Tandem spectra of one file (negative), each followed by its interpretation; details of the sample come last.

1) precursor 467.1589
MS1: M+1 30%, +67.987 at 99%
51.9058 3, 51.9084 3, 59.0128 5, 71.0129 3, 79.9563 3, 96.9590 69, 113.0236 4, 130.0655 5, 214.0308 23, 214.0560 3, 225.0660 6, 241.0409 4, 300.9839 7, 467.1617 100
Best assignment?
Unassigned. Elutes at 5.2 min. CE 40.

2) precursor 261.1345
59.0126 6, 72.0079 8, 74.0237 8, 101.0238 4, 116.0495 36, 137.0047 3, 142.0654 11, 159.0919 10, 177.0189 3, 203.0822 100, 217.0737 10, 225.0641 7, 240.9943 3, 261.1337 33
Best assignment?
Best ion formula, uncertain: C12H21O6-. Some main peaks are unassigned, so the spectrum may be mixed. The spectrum may be mixed. Elutes at 5.2 min. CE 40.

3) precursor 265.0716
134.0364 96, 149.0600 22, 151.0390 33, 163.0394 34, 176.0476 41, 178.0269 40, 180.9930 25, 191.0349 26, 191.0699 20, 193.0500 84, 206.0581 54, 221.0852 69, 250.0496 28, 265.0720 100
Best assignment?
No confident match or formula. The spectrum may be mixed. Elutes at 5.2 min. CE 40.

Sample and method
Species: Triticum aestivum
Instrument: Thermo Q Exactive HF-X Orbitrap
Run details: extract: 80% methanol; material: grain; method: negative polarity, C18; strain: Zhoumai 22; chromatography: Reversed phase; Thermo Hypersil GOLD C18 (100 x 2.1mm, 1.9um); cultivar: ZM22
Dataset: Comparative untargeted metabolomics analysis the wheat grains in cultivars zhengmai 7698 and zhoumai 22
